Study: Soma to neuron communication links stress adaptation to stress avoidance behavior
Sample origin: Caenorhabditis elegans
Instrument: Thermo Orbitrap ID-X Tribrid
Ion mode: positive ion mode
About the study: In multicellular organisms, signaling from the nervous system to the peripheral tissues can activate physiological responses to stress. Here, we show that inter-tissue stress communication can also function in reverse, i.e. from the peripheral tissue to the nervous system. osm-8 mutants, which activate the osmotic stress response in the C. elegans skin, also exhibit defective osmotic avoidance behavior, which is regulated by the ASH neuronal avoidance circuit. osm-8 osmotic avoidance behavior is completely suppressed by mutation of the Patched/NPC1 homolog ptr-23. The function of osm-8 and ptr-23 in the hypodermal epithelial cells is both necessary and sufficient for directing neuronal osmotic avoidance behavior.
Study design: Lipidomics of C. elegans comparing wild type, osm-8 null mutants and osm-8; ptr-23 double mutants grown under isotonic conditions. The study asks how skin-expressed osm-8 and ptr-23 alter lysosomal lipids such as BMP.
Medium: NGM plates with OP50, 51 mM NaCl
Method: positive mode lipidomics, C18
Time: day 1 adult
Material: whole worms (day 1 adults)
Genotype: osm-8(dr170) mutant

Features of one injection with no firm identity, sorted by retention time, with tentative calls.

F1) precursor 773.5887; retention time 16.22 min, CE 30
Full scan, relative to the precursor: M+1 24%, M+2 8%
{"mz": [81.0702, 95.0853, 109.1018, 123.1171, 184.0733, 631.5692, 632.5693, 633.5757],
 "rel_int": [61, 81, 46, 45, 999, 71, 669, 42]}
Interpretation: The ion is C43H83NO8P+. The selected precursor is its M+1 isotope peak.

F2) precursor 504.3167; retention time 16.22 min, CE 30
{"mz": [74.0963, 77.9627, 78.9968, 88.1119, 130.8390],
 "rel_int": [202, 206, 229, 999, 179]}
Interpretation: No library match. Candidate ion formulas, none certain: C25H46NO9+, score 0.30. Low-mass fragments fit 88.1119 C5H14N+, 74.0963 C4H12N+. The spectrum may be mixed.

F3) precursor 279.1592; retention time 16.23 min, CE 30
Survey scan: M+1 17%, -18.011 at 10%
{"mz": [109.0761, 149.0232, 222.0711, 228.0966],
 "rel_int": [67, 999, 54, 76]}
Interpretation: Ion formula probably C16H23O4+. Likely class: Benzene and substituted derivatives.
Candidates for C16H22O4 [M+H]+, with the chance of each: Dibutyl phthalate, CCCCOC(=O)c1ccccc1C(=O)OCCCC, p=0.26; Diisobutyl phthalate, CC(C)COC(=O)c1ccccc1C(=O)OCC(C)C, p=0.04; Octyl hydrogen phthalate, CCCCCCCCOC(=O)c1ccccc1C(=O)O, p=0.04; MEHP, CCCCC(CC)COC(=O)c1ccccc1C(=O)O, p=0.03; none of these, p=0.63
Fragment ions: 149.0232 C8H5O3+

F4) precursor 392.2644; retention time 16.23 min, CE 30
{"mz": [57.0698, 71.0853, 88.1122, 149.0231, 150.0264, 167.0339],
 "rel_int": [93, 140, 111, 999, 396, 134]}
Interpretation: Ion formula probably C19H38NO7+. Another ion of the same compound would help confirm this. The spectrum may be mixed.
Fragment ions: 57.0698 C4H9+; 71.0853 C5H11+; 88.1122 C5H14N+; 149.0231 C8H5O3+; 167.0339 C8H7O4+

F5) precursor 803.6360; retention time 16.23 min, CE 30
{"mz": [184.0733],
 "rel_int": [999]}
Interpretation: Probably PC 37:1, C45H88NO8P, as [M+H]+. The selected precursor is its M+1 isotope peak. The spectrum may be mixed.

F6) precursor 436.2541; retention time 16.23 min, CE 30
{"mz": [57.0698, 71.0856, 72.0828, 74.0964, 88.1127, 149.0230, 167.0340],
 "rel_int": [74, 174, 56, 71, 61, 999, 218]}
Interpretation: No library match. No formula scored well. Low-mass fragments fit 74.0964 C4H12N+, 71.0856 C5H11+, 57.0698 C4H9+. The spectrum may be mixed.

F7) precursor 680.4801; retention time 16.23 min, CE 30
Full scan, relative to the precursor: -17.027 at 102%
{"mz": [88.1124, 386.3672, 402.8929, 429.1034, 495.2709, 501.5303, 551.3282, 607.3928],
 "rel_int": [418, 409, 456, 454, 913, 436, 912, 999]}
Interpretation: Ion formula probably C42H67NO4P+.

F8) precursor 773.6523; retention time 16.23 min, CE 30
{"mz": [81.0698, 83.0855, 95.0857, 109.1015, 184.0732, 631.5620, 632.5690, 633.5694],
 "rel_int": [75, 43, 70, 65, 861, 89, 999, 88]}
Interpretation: The ion is C44H90N2O6P+. The spectrum may be mixed.

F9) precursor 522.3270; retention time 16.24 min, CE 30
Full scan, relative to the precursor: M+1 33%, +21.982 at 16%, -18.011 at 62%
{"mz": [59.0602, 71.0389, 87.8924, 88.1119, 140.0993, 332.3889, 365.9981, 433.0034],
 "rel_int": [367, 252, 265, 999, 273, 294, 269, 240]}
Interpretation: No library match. No formula scored well. Low-mass fragments fit 88.1119 C5H14N+, 59.0602 C2H7N2+.

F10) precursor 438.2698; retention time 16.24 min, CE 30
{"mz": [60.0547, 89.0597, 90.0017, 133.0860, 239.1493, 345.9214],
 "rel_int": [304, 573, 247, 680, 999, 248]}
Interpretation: Ion formula probably C20H40NO9+. This spectrum alone may not be enough to confirm it. The spectrum may be mixed.
Fragment ions: 89.0597 C4H9O2+; 133.0860 C6H13O3+; 239.1493 C10H23O6+

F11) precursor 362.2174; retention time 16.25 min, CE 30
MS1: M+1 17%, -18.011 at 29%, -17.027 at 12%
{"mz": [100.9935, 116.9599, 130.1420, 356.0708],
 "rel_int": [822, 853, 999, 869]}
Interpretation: Ion formula probably C17H32NO7+. A better scan would help confirm this. Much of the strong signal is not assigned to this ion.

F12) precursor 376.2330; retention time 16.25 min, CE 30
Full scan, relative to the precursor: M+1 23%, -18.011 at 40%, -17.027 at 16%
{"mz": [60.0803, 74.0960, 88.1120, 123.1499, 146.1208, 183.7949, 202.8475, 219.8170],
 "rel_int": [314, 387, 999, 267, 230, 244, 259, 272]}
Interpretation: Ion formula probably C18H34NO7+. A better scan would help confirm this.
Fragment ions: 60.0803 C3H10N+; 74.0960 C4H12N+; 88.1120 C5H14N+

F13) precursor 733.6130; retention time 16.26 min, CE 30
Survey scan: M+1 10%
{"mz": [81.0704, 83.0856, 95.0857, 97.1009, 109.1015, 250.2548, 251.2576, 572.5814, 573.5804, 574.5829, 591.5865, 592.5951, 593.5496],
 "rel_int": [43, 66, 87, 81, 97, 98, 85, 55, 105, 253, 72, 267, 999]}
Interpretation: Ion formula probably C41H84N2O6P+. The selected precursor is its M+2 isotope peak.

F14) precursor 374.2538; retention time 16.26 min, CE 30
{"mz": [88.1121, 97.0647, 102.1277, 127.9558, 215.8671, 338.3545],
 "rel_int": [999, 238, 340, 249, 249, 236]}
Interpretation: Ion formula probably C19H36NO6+. A better scan would help confirm this. The spectrum may be mixed.
Fragment ions: 88.1121 C5H14N+; 97.0647 C6H9O+; 102.1277 C6H16N+

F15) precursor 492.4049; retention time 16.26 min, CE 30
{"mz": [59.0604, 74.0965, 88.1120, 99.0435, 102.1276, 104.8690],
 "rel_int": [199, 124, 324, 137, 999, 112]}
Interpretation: Ion formula probably C30H54NO4+. The spectrum may be mixed.
Fragment ions: 99.0435 C5H7O2+
